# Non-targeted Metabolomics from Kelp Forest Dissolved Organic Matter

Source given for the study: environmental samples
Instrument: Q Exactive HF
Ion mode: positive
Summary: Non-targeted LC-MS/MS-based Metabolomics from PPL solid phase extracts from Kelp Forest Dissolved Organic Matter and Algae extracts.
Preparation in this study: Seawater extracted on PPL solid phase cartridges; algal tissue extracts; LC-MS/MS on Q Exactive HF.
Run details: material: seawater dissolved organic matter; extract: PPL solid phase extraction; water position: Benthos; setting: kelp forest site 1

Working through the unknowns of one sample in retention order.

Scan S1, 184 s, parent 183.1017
93.0702; 24 = C7H9+ (loss of C3H6O3)
95.0498; 35 = C6H7O+ (loss of C4H8O2)
95.0861; 44 = C7H11+ (loss of C3H4O3)
109.0650; 31 = C7H9O+ (loss of C3H6O2)
109.1015; 29 = C8H13+ (loss of C2H2O3)
119.0859; 31 = C9H11+ (loss of CH2O2 + H2O)
121.1014; 36 = C9H13+ (loss of CH2O3)
123.0443; 36 = C7H7O2+ (loss of C3H8O)
123.0806; 53 = C8H11O+ (loss of C2H4O2)
137.0963; 56 = C9H13O+ (loss of CH2O2)
151.0387; 27
165.0909; 41 = C10H13O2+ (loss of H2O)
169.0497; 100
183.1011; 80 = C10H15O3+ (precursor)
-> Likely formula C10H14O3 ([M+H]+, ion C10H15O3+). This scan alone may not settle the call. (p = 0.76)

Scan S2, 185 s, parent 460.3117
74.0970; 18
87.0446; 5 = C4H7O2+
89.0602; 100 = C4H9O2+
107.0706; 2
133.0860; 53 = C6H13O3+
177.1122; 12 = C8H17O4+
221.1386; 2
415.2551; 3
-> Ion formula probably C20H46NO10+. (p = 0.57).
Candidates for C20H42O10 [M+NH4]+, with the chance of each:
  CC(C)(C)OOCCOCCOCCOCCOCCOCCOCCOCCO (in silico), p=0.10
  PEG-10EO, CCOCCOCCOCCOCCOCCOCCOCCOCCOCCO, p=0.04
  not listed, p=0.86

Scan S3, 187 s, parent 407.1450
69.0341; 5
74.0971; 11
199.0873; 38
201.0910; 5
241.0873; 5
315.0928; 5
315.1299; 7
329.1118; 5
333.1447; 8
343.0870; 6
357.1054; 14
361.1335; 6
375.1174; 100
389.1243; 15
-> Ion formula probably C19H23N2O8+. Another ion of the same compound would help confirm this.

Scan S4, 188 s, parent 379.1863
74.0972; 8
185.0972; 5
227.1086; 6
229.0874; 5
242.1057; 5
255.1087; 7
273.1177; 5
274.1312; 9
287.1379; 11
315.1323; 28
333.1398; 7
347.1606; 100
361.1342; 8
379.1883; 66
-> Mass differences fit CH4O to 347.1606. Tentative formulas, best first: C19H27N2O6+, score 0.21.

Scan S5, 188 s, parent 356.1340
57.0706; 10 = C4H9+
59.0498; 9 = C3H7O+
69.0705; 25 = C5H9+
74.0971; 100 = C4H12N+
101.0603; 24 = C5H9O2+
124.1128; 9 = C8H14N+
146.0275; 8
219.2013; 10
228.1600; 16
270.2065; 44
278.1021; 9 = C14H16NO5+ (loss of C2H6O3)
288.2159; 15
306.0983; 8 = C15H16NO6+ (loss of CH6O2)
338.1232; 13
-> Ion formula probably C16H22NO8+. (p = 0.85)

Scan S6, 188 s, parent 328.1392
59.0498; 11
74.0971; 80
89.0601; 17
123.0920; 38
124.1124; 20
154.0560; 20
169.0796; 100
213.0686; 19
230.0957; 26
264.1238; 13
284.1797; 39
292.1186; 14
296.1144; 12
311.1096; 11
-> Ion formula C15H22NO7+; adduct and structure open. This scan alone may not settle the call.

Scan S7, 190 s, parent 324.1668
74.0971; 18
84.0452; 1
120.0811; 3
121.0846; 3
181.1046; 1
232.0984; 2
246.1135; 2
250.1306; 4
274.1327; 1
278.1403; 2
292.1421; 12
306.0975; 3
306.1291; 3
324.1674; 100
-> Mass differences fit CH4O to 292.1421. By mass alone: 120.0811 C8H10N+, 74.0971 C4H12N+. Often a marker: 120.0811 (phenylalanine immonium); isomers are possible.

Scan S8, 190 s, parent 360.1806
57.0704; 2 = C4H9+
70.0658; 2 = C4H8N+
74.0970; 28 = C4H12N+
84.0813; 2 = C5H10N+
90.0423; 1
98.0602; 2 = C5H8NO+
109.0648; 1 = C7H9O+
217.1205; 1
278.1530; 1
297.1320; 1
307.1172; 1
325.1280; 1
342.1721; 7
360.1796; 100 = C20H26NO5+ (precursor)
-> [M+H]+ of C20H25NO5; best candidate, uncertain: CCN(CC)Cc1c(O)ccc(C(=O)COc2cccc(OC)c2)c1O. (p = 0.51).
Candidates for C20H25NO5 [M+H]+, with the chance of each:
  CCN(CC)Cc1c(O)ccc(C(=O)COc2cccc(OC)c2)c1O, p=0.51
  COc1ccc(OC)c(NC(=O)c2oc3c(c2C)C(O)CC(C)(C)C3)c1, p=0.04
  not listed, p=0.45

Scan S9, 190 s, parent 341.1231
59.0499; 100 = C3H7O+
74.0971; 100
87.0444; 59 = C4H7O2+
89.0601; 65 = C4H9O2+
103.0760; 70 = C5H11O2+
161.0963; 64 = C11H13O+ (loss of C5H8O7)
175.0753; 67 = C11H11O2+ (loss of C5H10O6)
189.0907; 68 = C12H13O2+ (loss of C4H8O6)
203.0703; 56 = C12H11O3+ (loss of C4H10O5)
209.1229; 81
217.0859; 70 = C13H13O3+ (loss of C3H8O5)
218.1192; 60
231.1015; 67 = C14H15O3+ (loss of C2H6O5)
277.1093; 67
-> Ion formula probably C16H21O8+. (p = 0.79)

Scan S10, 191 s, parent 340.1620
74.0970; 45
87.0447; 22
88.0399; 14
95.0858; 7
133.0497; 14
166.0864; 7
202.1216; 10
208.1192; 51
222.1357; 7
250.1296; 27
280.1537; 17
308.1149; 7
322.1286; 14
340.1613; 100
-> Mass differences fit C5H8O4 to 208.1192. By mass alone: 133.0497 C5H9O4+, 95.0858 C7H11+, 88.0399 C3H6NO2+, 87.0447 C4H7O2+, 74.0970 C4H12N+.

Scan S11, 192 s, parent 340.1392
74.0971; 84 = C4H12N+
80.0500; 28 = C5H6N+
88.0397; 47 = C3H6NO2+
95.0858; 29 = C7H11+
106.0656; 20 = C7H8N+
166.0863; 27 = C9H12NO2+ (loss of C7H10O5)
202.1225; 70 = C13H16NO+ (loss of C3H6O6)
206.1181; 20 = C12H16NO2+ (loss of C4H6O5)
208.1190; 38 = C8H18NO5+ (loss of C8H4O2)
220.1333; 24 = C13H18NO2+ (loss of C3H4O5)
230.1184; 20 = C14H16NO2+ (loss of C2H6O5)
262.1441; 36 = C15H20NO3+ (loss of CH2O4)
280.1551; 100
322.1277; 25
-> Likely formula C16H21NO7 ([M+H]+, ion C16H22NO7+). (p = 0.84)

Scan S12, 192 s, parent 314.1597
74.0970; 100 = C4H12N+
102.0551; 16 = C4H8NO2+
109.1015; 18 = C8H13+
145.1008; 19 = C11H13+ (loss of C4H11NO6)
159.0803; 16 = C11H11O+ (loss of C4H13NO5)
173.0955; 19 = C12H13O+ (loss of C3H11NO5)
190.1223; 25 = C12H16NO+ (loss of C3H8O5)
208.0961; 24
218.1175; 19 = C13H16NO2+ (loss of C2H8O4)
236.0912; 17
236.1270; 31
250.1435; 76 = C14H20NO3+ (loss of CH2O2 + H2O)
268.1547; 23 = C14H22NO4+ (loss of CH2O2)
296.1107; 15
-> Likely formula C15H23NO6 ([M+H]+, ion C15H24NO6+). (p = 0.84)

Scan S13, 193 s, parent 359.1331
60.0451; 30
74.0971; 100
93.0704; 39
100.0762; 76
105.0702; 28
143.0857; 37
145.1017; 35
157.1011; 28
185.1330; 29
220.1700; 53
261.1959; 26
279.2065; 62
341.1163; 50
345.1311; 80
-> By mass alone: 145.1017 C11H13+, 143.0857 C11H11+, 105.0702 C8H9+, 100.0762 C5H10NO+, 93.0704 C7H9+, 74.0971 C4H12N+.

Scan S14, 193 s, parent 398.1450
57.0706; 10 = C4H9+
70.0656; 5 = C4H8N+
74.0970; 100 = C4H12N+
83.0497; 5 = C5H7O+
95.0494; 5 = C6H7O+
166.0871; 4 = C9H12NO2+
217.8555; 13
220.0981; 4 = C12H14NO3+ (loss of C6H10O6)
260.0945; 4
274.1091; 5
292.1196; 4 = C15H18NO5+ (loss of C3H6O4)
320.1145; 5 = C16H18NO6+ (loss of C2H6O3)
362.1221; 6
380.1337; 5
-> Ion formula probably C18H24NO9+. Another ion of the same compound would help confirm this. (p = 0.68)

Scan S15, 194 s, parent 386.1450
57.0705; 11 = C4H9+
74.0971; 100 = C4H12N+
99.0447; 4 = C5H7O2+
101.0600; 5 = C5H9O2+
116.0711; 4 = C5H10NO2+
135.0806; 4
218.8065; 7
241.0847; 4
277.1075; 4 = C15H17O5+ (loss of C2H7NO4)
304.1213; 5
305.1028; 5 = C16H17O6+ (loss of CH7NO3)
323.1084; 6
324.0222; 5
333.1348; 5
-> Ion formula probably C17H24NO9+. This scan alone may not settle the call. (p = 0.80)

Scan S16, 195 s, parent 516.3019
69.0341; 20 = C4H5O+
73.0289; 6 = C3H5O2+
74.0971; 32
83.0494; 9 = C5H7O+
87.0445; 36 = C4H7O2+
89.0602; 100 = C4H9O2+
99.0444; 37 = C5H7O2+
111.0444; 25 = C6H7O2+
125.0598; 10 = C7H9O2+
131.0702; 7 = C6H11O3+
133.0861; 42 = C6H13O3+
155.0705; 17 = C8H11O3+
177.1125; 7 = C8H17O4+
261.1334; 7 = C12H21O6+
-> Ion formula probably C22H46NO12+. (p = 0.69)

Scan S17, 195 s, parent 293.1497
72.0814; 32 = C4H10N+
84.0814; 25 = C5H10N+
124.0759; 56 = C7H10NO+ (loss of C8H11NO3)
159.0804; 18 = C11H11O+ (loss of C4H10N2O3)
172.0972; 30 = C8H14NO3+ (loss of C7H7NO)
173.0960; 17 = C12H13O+ (loss of C3H8N2O3)
187.0755; 16 = C12H11O2+ (loss of C3H10N2O2)
187.1120; 16 = C13H15O+ (loss of C2H6N2O3)
189.1237; 26 = C8H17N2O3+ (loss of C7H4O)
201.0907; 18 = C13H13O2+ (loss of C2H8N2O2)
247.0993; 14
248.1277; 18
275.1376; 23
293.1494; 100 = C15H21N2O4+ (precursor)
-> Ion formula probably C15H21N2O4+. (p = 0.82)

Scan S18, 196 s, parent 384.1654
57.0705; 10 = C4H9+
70.0657; 5 = C4H8N+
74.0971; 100 = C4H12N+
83.0496; 6 = C5H7O+
217.0862; 5 = C13H13O3+ (loss of C5H13NO5)
217.8864; 16
257.1161; 6
260.0953; 7
303.1216; 7
306.1008; 7
320.1147; 8
321.1332; 5 = C17H21O6+ (loss of CH5NO2)
348.1104; 6
366.1552; 6 = C18H24NO7+ (loss of H2O)
-> Ion formula probably C18H26NO8+. (p = 0.82)

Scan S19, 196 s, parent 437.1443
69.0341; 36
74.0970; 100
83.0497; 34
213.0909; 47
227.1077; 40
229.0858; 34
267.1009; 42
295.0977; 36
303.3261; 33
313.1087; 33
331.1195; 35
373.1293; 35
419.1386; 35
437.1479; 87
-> Mass differences fit CH2O2 + H2O to 373.1293. By mass alone: 83.0497 C5H7O+, 74.0970 C4H12N+, 69.0341 C4H5O+.

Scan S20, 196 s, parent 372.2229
59.0499; 27 = C3H7O+
70.0658; 2
74.0971; 15
87.0446; 4 = C4H7O2+
89.0602; 39 = C4H9O2+
103.0396; 2
117.0549; 100 = C5H9O3+
133.0861; 19 = C6H13O3+
161.0811; 7 = C7H13O4+
177.1125; 3
248.1648; 10
372.2192; 5
-> [M+NH4]+ of C15H30O9; best candidate, uncertain: COC(=O)COCCOCCOCCOCCOCCOCCO. (p = 0.52).
Candidates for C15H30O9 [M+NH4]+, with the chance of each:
  COC(=O)COCCOCCOCCOCCOCCOCCO, p=0.52
  O=C(O)CCOCCOCCOCCOCCOCCOCCO, p=0.04
  COCC(=O)OCCOCCOCCOCCOCCOCCO, p=0.04
  not listed, p=0.40

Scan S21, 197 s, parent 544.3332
69.0341; 25 = C4H5O+
74.0970; 59
83.0496; 10 = C5H7O+
87.0446; 46 = C4H7O2+
89.0602; 100 = C4H9O2+
95.0492; 9 = C6H7O+
99.0446; 29 = C5H7O2+
111.0448; 24 = C6H7O2+
125.0600; 9 = C7H9O2+
133.0858; 54 = C6H13O3+
155.0699; 22 = C8H11O3+
177.1126; 9 = C8H17O4+
303.3244; 9
499.2755; 12 = C22H43O12+ (loss of C2H7N)
-> Ion formula probably C24H50NO12+. (p = 0.75)

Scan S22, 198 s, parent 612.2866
74.0970; 6 = C4H12N+
82.0657; 6 = C5H8N+
98.0604; 2
110.0603; 15 = C6H8NO+
111.0441; 3
113.0603; 2
124.0758; 37 = C7H10NO+
125.0599; 34 = C7H9O2+
142.0864; 65 = C7H12NO2+
166.0868; 5 = C9H12NO2+
184.0969; 100 = C9H14NO3+
201.0748; 2
216.1233; 9 = C10H18NO4+
218.2643; 7
-> Ion formula probably C26H46NO15+. This scan alone may not settle the call. (p = 0.76)

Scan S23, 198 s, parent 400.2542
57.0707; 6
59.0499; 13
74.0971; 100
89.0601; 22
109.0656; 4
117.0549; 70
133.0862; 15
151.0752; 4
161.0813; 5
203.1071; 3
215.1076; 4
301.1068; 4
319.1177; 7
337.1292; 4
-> By mass alone: 133.0862 C6H13O3+, 117.0549 C5H9O3+, 89.0601 C4H9O2+, 74.0971 C4H12N+. Often a marker: 89.0601 (polyethylene glycol unit); isomers are possible. Tentative formulas, best first: C17H38NO9+, score 0.48.

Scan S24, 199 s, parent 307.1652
173.0964; 5 = C12H13O+ (loss of C4H10N2O3)
187.0752; 3
187.1248; 10
201.0908; 6 = C13H13O2+ (loss of C3H10N2O2)
215.1046; 4
229.0842; 3
243.1040; 2
247.1018; 3
247.1441; 4 = C14H19N2O2+ (loss of C2H4O2)
261.1147; 4
275.1082; 3
275.1389; 100 = C15H19N2O3+ (loss of CH4O)
289.1134; 3
307.1648; 11 = C16H23N2O4+ (precursor)
-> Ion formula probably C16H23N2O4+. This scan alone may not settle the call. (p = 0.77)

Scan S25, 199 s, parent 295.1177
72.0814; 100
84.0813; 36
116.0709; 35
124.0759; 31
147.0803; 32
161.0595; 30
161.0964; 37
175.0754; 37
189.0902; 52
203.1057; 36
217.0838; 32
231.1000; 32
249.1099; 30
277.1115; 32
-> By mass alone: 124.0759 C7H10NO+, 116.0709 C5H10NO2+, 84.0813 C5H10N+, 72.0814 C4H10N+. Often a marker: 84.0813 (lysine or pipecolate immonium); isomers are possible.

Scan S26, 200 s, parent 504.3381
74.0970; 10
87.0446; 6 = C4H7O2+
89.0602; 100 = C4H9O2+
133.0861; 53 = C6H13O3+
177.1123; 12 = C8H17O4+
459.2821; 2
-> [M+NH4]+ of C22H46O11; best candidate, uncertain: CCOCCOCCOCCOCCOCCOCCOCCOCCOCCOCCO. (p = 0.63).
Candidates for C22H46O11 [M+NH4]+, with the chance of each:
  CCOCCOCCOCCOCCOCCOCCOCCOCCOCCOCCO, p=0.63
  OCCOCCOCCOCCOCCCCOCCOCCOCCOCCOCCO, p=0.03
  not listed, p=0.34

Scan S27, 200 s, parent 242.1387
122.0970; 34 = C8H12N+ (loss of C4H8O4)
138.0907; 29 = C8H12NO+ (loss of C4H8O3)
150.0910; 42 = C9H12NO+ (loss of C3H8O3)
164.1064; 29
166.0863; 29 = C9H12NO2+ (loss of C3H8O2)
168.0663; 18 = C8H10NO3+ (loss of C4H10O)
168.1020; 30 = C9H14NO2+ (loss of C3H6O2)
182.0817; 24 = C9H12NO3+ (loss of C3H8O)
182.1178; 17 = C10H16NO2+ (loss of C2H4O2)
192.1018; 28 = C11H14NO2+ (loss of CH6O2)
210.0768; 20
210.1128; 46 = C11H16NO3+ (loss of CH4O)
224.1282; 100 = C12H18NO3+ (loss of H2O)
242.1403; 47 = C12H20NO4+ (precursor)
-> Likely formula C12H19NO4 ([M+H]+, ion C12H20NO4+). (p = 0.87)

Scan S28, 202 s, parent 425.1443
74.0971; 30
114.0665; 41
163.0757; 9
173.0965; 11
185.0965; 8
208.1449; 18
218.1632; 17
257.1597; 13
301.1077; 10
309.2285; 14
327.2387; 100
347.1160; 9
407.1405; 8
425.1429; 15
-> By mass alone: 114.0665 C4H8N3O+, 74.0971 C4H12N+.

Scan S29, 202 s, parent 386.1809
57.0705; 12 = C4H9+
70.0657; 5
74.0971; 100
99.0448; 5 = C5H7O2+
161.0601; 4
195.1134; 4
201.0906; 4
219.0686; 7
219.0916; 4
263.0908; 4
305.1373; 4
323.1126; 5 = C16H19O7+ (loss of C2H9NO)
333.1327; 4
351.1048; 6
-> Ion formula probably C18H28NO8+. This scan alone may not settle the call. (p = 0.77)
